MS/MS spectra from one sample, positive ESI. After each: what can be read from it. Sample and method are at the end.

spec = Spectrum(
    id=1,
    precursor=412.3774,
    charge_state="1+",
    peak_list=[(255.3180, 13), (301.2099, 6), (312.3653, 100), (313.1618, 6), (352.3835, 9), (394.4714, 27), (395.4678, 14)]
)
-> The ion is C25H50NO3+. This scan alone may not settle the call. Retention time: 2159 s.

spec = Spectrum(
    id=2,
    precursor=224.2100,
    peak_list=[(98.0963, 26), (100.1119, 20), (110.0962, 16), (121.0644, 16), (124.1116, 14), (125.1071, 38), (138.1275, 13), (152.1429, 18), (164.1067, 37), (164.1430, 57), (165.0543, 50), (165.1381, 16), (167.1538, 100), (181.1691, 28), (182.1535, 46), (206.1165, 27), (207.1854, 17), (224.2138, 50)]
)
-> Small ions: 167.1538 C10H19N2+, 164.1430 C11H18N+, 125.1071 C7H13N2+. No formula scored well. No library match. Retention time: 2258 s.

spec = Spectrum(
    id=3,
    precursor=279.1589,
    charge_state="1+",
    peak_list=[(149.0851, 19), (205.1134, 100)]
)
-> Ion formula probably C16H23O4+. This scan alone may not settle the call. Some main peaks are unassigned, so the spectrum may be mixed. Retention time: 2121 s.

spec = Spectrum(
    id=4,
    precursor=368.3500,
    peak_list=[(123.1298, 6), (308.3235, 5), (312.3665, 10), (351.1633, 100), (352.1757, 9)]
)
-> The ion is C23H46NO2+. This scan alone may not settle the call. Some main peaks are unassigned, so the spectrum may be mixed. Retention time: 2300 s.

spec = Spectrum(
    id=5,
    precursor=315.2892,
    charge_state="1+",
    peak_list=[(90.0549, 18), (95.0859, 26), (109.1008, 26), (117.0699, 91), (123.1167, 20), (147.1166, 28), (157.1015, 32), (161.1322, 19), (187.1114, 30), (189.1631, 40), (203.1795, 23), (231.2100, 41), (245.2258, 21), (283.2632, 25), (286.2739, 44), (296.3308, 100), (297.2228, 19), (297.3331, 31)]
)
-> Precursor loses CH4O to 283.2632. Ion formula probably C19H39O3+. This scan alone may not settle the call. Retention time: 2164 s.

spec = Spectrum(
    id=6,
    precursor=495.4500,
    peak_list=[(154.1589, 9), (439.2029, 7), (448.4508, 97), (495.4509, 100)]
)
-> Small ions: 154.1589 C10H20N+. Ranked ion formulas (unconfirmed): C30H59N2O3+, score 0.35. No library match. Retention time: 2162 s.

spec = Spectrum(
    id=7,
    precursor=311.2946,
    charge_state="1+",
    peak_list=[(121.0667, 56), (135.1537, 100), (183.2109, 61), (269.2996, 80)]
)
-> Ion formula probably C20H39O2+. Some main peaks are unassigned, so the spectrum may be mixed. Retention time: 2130 s.

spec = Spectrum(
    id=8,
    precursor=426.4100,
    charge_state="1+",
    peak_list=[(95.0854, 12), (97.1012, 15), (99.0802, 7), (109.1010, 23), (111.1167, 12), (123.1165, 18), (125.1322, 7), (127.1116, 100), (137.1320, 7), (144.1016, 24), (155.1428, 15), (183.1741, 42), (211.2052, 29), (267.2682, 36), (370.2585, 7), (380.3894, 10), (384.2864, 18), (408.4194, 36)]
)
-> Small ions: 123.1165 C9H15+, 109.1010 C8H13+, 97.1012 C7H13+. No formula scored well. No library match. Retention time: 2295 s.

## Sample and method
Species: Homo sapiens
Mass spectrometer: LTQ Orbitrap Velos
Time: 48 h
Treatment: icMERS-CoV infection
Material: primary human airway epithelial cells
Method: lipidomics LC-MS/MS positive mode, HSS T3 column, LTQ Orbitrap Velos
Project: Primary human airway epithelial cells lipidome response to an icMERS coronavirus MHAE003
